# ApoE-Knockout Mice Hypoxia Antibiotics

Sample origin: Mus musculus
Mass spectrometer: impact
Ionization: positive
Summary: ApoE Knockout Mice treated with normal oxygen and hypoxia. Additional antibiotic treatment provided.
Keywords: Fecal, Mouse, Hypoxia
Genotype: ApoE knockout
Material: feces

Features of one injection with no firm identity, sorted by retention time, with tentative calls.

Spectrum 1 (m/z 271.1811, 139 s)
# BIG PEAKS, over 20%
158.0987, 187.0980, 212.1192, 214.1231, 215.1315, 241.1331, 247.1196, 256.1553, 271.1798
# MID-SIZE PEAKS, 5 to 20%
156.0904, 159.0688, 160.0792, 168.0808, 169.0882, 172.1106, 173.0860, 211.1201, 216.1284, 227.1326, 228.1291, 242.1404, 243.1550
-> Ion formula probably C17H23N2O+. (p = 0.66).
Annotated peaks: 271.1798 C17H23N2O+ precursor; 256.1553 C16H20N2O+•; 242.1404 C15H18N2O+•; 241.1331 C15H17N2O+ loss of C2H6; 215.1315 C14H17NO+•; 214.1231 C14H16NO+ loss of C3H7N; 212.1192 C15H16O+•; 187.0980 C12H13NO+•; 169.0882 C12H11N+•; 168.0808 C12H10N+; 159.0688 C10H9NO+•
Possible structures for C17H22N2O [M+H]+ (probability): 5-MeO-DALT, C=CCN(CC=C)CCc1c[nH]c2ccc(OC)cc12 (0.35); none of these (0.65)

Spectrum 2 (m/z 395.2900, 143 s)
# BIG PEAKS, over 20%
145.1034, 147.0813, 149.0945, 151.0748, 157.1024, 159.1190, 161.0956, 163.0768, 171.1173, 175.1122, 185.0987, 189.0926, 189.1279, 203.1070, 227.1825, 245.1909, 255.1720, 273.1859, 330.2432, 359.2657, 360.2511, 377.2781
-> Ion formula probably C22H39N2O4+. This spectrum alone may not be enough to confirm it. (p = 0.59).
Annotated peaks: 377.2781 C22H37N2O3+ loss of H2O; 360.2511 C22H34NO3+ loss of H2O + NH3; 330.2432 C21H32NO2+ loss of CH7NO2; 255.1720 C13H23N2O3+; 245.1909 C17H25O+; 203.1070 C13H15O2+; 189.1279 C13H17O+; 175.1122 C12H15O+; 171.1173 C13H15+; 161.0956 C11H13O+; 157.1024 C12H13+; 151.0748 C9H11O2+; 147.0813 C10H11O+

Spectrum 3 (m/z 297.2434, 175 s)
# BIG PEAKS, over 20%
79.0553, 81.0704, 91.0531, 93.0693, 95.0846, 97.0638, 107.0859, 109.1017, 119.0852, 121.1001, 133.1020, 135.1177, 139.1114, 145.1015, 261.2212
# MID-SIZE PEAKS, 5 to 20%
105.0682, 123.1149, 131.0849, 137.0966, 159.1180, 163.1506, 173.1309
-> A weak lead: FA 18:2;O, C18H32O3, [M+H]+. (p = 0.53).
Annotated peaks: 261.2212 C18H29O+ loss of 2 H2O; 159.1180 C12H15+; 145.1015 C11H13+; 139.1114 C9H15O+; 137.0966 C9H13O+; 135.1177 C10H15+; 133.1020 C10H13+; 131.0849 C10H11+; 121.1001 C9H13+; 119.0852 C9H11+; 109.1017 C8H13+; 107.0859 C8H11+; 97.0638 C6H9O+; 95.0846 C7H11+; 93.0693 C7H9+; 91.0531 C7H7+; 81.0704 C6H9+; 79.0553 C6H7+

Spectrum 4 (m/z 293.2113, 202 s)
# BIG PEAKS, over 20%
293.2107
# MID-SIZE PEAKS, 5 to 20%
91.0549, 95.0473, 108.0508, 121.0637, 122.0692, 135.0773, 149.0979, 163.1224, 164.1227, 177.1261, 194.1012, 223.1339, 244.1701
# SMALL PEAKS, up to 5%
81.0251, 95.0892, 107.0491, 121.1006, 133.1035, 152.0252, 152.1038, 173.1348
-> Ion formula C18H29O3+; adduct and structure open.

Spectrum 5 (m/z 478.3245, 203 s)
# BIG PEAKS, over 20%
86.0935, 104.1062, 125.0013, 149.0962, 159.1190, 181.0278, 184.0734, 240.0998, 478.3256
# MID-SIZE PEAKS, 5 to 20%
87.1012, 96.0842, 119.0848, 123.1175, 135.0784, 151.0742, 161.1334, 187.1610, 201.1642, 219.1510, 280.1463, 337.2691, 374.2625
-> By mass alone: 161.1334 C12H17+, 123.1175 C9H15+, 104.1062 C5H14NO+. Commonly read as 104.1062 (choline), though other structures fit.

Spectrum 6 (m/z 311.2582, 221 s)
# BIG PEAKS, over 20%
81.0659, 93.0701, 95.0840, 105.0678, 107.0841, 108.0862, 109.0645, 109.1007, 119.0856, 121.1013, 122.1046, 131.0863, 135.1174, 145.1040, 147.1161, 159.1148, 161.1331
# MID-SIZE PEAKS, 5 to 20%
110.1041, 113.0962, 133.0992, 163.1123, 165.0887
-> Ion formula C19H35O3+; adduct and structure open. Some main peaks are unassigned, so the spectrum may be mixed.

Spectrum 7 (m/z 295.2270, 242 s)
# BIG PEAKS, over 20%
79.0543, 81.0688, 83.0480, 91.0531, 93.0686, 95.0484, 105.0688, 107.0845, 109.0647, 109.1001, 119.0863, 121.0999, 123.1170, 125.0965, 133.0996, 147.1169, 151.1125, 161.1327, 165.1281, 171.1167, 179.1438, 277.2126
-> A weak lead: FA 18:3;O, C18H30O3, [M+H]+. (p = 0.68).
Annotated peaks: 179.1438 C12H19O+; 165.1281 C11H17O+; 161.1327 C12H17+; 151.1125 C10H15O+; 147.1169 C11H15+; 125.0965 C8H13O+; 123.1170 C9H15+; 119.0863 C9H11+; 109.1001 C8H13+; 109.0647 C7H9O+; 107.0845 C8H11+; 105.0688 C8H9+; 95.0484 C6H7O+; 91.0531 C7H7+; 83.0480 C5H7O+; 81.0688 C6H9+; 79.0543 C6H7+

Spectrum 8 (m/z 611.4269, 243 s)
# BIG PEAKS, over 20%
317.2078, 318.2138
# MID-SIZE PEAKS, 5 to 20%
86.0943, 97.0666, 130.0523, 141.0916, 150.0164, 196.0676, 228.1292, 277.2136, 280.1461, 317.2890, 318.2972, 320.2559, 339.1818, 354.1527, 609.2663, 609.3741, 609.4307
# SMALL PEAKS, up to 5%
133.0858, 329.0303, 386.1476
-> A weak lead: FA 18:3;O, C18H30O3, [2M+Na]+. This ion alone may not settle the call. (p = 0.66).
Annotated peaks: 339.1818 C18H27O6+; 317.2078 C18H30NaO3+; 277.2136 C16H30NaO2+; 141.0916 C8H13O2+

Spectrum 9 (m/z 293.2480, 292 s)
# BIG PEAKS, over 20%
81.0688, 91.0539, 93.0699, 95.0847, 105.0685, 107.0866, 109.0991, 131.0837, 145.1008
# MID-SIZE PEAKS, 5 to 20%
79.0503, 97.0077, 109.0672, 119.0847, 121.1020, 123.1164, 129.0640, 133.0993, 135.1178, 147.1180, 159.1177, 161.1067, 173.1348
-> C19H33O2+; most likely C19H32O2 as [M+H]+. No structure assigned. (p = 0.79).
Annotated peaks: 159.1177 C12H15+; 147.1180 C11H15+; 145.1008 C11H13+; 135.1178 C10H15+; 123.1164 C9H15+; 121.1020 C9H13+; 119.0847 C9H11+; 107.0866 C8H11+; 95.0847 C7H11+; 93.0699 C7H9+; 91.0539 C7H7+; 81.0688 C6H9+

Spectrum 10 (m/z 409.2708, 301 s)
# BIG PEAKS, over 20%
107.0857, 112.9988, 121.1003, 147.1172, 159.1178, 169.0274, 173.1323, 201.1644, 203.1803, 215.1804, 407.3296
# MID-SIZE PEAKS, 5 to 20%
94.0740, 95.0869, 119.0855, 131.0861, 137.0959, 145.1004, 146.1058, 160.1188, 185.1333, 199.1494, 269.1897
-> By mass alone: 173.1323 C13H17+, 159.1178 C12H15+, 147.1172 C11H15+, 131.0861 C10H11+, 119.0855 C9H11+, 107.0857 C8H11+.

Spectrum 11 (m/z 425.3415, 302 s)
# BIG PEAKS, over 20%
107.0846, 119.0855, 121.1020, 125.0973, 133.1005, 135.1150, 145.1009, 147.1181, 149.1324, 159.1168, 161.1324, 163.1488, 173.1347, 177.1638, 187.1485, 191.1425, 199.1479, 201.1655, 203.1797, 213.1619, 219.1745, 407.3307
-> Ion formula C29H45O2+; adduct and structure open. (p = 1.00).
Annotated peaks: 407.3307 C29H43O+ loss of H2O; 219.1745 C15H23O+; 203.1797 C15H23+; 199.1479 C15H19+; 191.1425 C13H19O+; 187.1485 C14H19+; 177.1638 C13H21+; 163.1488 C12H19+; 161.1324 C12H17+; 159.1168 C12H15+; 149.1324 C11H17+; 147.1181 C11H15+; 145.1009 C11H13+; 133.1005 C10H13+; 125.0973 C8H13O+; 121.1020 C9H13+; 119.0855 C9H11+; 107.0846 C8H11+

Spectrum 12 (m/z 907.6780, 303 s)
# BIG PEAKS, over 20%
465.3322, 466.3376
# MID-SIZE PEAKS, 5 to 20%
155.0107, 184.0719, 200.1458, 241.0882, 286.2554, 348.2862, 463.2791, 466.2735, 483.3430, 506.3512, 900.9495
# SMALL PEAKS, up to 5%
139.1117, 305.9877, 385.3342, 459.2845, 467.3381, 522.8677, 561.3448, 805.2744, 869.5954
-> Ion formula probably C58H92NaO6+. This scan alone may not settle the call. (p = 0.81).
Annotated peaks: 483.3430 C29H48NaO4+; 465.3322 C29H46NaO3+; 463.2791 C28H40NaO4+; 459.2845 C29H40NaO3+; 385.3342 C23H45O4+; 139.1117 C9H15O+

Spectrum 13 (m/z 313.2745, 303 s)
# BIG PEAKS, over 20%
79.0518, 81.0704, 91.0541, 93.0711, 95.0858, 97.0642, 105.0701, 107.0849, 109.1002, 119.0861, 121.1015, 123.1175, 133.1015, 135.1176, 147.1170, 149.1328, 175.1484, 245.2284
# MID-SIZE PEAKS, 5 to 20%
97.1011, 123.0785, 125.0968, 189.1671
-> C19H37O3+; most likely C19H36O3 as [M+H]+. No structure assigned. (p = 0.78).
Annotated peaks: 149.1328 C11H17+; 147.1170 C11H15+; 135.1176 C10H15+; 133.1015 C10H13+; 125.0968 C8H13O+; 123.1175 C9H15+; 121.1015 C9H13+; 119.0861 C9H11+; 109.1002 C8H13+; 107.0849 C8H11+; 105.0701 C8H9+; 97.1011 C7H13+; 97.0642 C6H9O+; 95.0858 C7H11+; 93.0711 C7H9+; 91.0541 C7H7+; 81.0704 C6H9+

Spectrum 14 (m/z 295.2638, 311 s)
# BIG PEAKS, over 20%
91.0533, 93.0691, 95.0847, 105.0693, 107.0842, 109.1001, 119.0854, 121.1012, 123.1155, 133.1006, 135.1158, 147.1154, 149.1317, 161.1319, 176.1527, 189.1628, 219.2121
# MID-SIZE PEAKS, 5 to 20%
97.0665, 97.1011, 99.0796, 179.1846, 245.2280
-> C19H35O2+; most likely C19H34O2 as [M+H]+. No structure assigned. Class: Fatty Acyls. (p = 0.82).
Annotated peaks: 245.2280 C18H29+ loss of CH6O2; 219.2121 C16H27+ loss of C3H8O2; 161.1319 C12H17+; 149.1317 C11H17+; 135.1158 C10H15+; 133.1006 C10H13+; 121.1012 C9H13+; 119.0854 C9H11+; 109.1001 C8H13+; 105.0693 C8H9+; 99.0796 C6H11O+; 97.1011 C7H13+; 95.0847 C7H11+; 93.0691 C7H9+; 91.0533 C7H7+

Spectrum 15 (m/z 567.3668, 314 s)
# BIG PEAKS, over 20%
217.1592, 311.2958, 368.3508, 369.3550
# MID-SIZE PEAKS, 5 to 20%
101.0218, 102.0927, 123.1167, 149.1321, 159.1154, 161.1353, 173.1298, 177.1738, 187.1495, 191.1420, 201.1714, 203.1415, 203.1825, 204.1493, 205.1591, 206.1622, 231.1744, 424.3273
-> By mass alone: 149.1321 C11H17+, 123.1167 C9H15+.

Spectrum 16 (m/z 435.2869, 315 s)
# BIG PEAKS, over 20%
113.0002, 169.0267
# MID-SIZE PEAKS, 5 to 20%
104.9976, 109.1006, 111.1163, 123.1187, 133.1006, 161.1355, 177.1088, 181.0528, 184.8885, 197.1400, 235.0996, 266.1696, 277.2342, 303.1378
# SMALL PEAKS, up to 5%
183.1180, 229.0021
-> Ion formula probably C22H44O6P+. (p = 0.84).
Annotated peaks: 183.1180 C14H15+; 169.0267 C4H10O5P+; 133.1006 C10H13+; 113.0002 CH6O4P+; 111.1163 C8H15+; 109.1006 C8H13+
Possible structures (probability): CCCCCCCCCCCCCCCCCC(=O)OCC(O)COP(=O)(O)OC as [M+H-H2O]+ (0.30); (4-octadecanoyloxy-3-oxobutyl)phosphonic acid, CCCCCCCCCCCCCCCCCC(=O)OCC(=O)CCP(=O)(O)O as [M+H]+ (0.04); none of these (0.66)

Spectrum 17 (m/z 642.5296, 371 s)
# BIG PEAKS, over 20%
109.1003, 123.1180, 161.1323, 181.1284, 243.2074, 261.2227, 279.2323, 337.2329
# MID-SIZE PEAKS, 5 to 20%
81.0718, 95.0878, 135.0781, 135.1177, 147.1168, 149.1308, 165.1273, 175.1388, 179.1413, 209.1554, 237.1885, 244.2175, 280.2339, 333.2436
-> Ion formula probably C37H72NO7+. (p = 0.58).
Annotated peaks: 333.2436 C21H33O3+; 279.2323 C18H31O2+; 261.2227 C18H29O+; 244.2175 C18H28+•; 165.1273 C11H17O+; 161.1323 C12H17+; 147.1168 C11H15+; 135.1177 C10H15+; 123.1180 C9H15+; 109.1003 C8H13+
Possible structures for C37H68O7 [M+NH4]+ (probability): Squamoxinone, CCCCCCCCCCCCC(O)C1CCC(C(O)CCCCCC(O)CCCCCCC2CC(CC(C)=O)C(=O)O2)O1 (0.08); Rollinecin a, CCCCCCCCCCCCC(O)C1CCC(C(O)CCC(O)CCCCCCCCCC(O)CC2=CC(C)OC2=O)O1 (0.07); Annomontacin, CCCCCCCCCCCCC(O)C1CCC(C(O)CCCCCCC(O)CCCCCC(O)CC2=CC(C)OC2=O)O1 (0.05); annoglacin B, CCCCCCCCCCCCC(O)C1CCC(C(O)CCCCC(O)CCCCCCCC(O)CC2=CC(C)OC2=O)O1 (0.05); xylomaticin, CCCCCCCCCCCCCCC(O)C1CCC(C(O)CCCCC(O)CCCCCC(O)CC2=CC(C)OC2=O)O1 (0.04); none of these (0.71)

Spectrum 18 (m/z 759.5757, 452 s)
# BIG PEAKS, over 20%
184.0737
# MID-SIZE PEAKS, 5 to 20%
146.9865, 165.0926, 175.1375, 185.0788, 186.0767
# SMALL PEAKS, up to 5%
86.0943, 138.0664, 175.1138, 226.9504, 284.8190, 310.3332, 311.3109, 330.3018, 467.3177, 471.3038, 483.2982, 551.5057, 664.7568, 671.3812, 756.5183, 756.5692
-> Likely the lipid PC 34:2 (C42H80NO8P, [M+H]+). What was isolated is the M+1 isotope of that ion. (p = 0.75)

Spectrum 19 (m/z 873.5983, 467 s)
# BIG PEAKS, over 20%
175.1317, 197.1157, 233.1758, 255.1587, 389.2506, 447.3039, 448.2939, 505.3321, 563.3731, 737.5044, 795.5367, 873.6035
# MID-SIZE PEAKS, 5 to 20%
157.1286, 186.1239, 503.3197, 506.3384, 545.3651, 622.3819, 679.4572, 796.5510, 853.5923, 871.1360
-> Losses from the precursor: HF to 853.5923.

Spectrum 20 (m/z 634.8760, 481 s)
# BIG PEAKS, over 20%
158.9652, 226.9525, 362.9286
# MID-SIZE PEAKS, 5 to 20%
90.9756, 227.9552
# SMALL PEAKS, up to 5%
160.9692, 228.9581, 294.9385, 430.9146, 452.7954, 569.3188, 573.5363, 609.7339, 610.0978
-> Likely inorganic or metal-containing ion. (p = 0.80)

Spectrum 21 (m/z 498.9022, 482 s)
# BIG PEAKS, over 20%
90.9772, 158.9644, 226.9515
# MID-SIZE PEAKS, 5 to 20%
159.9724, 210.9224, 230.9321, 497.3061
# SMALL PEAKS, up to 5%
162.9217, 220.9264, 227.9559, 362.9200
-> Likely inorganic or metal-containing ion. (p = 0.80)
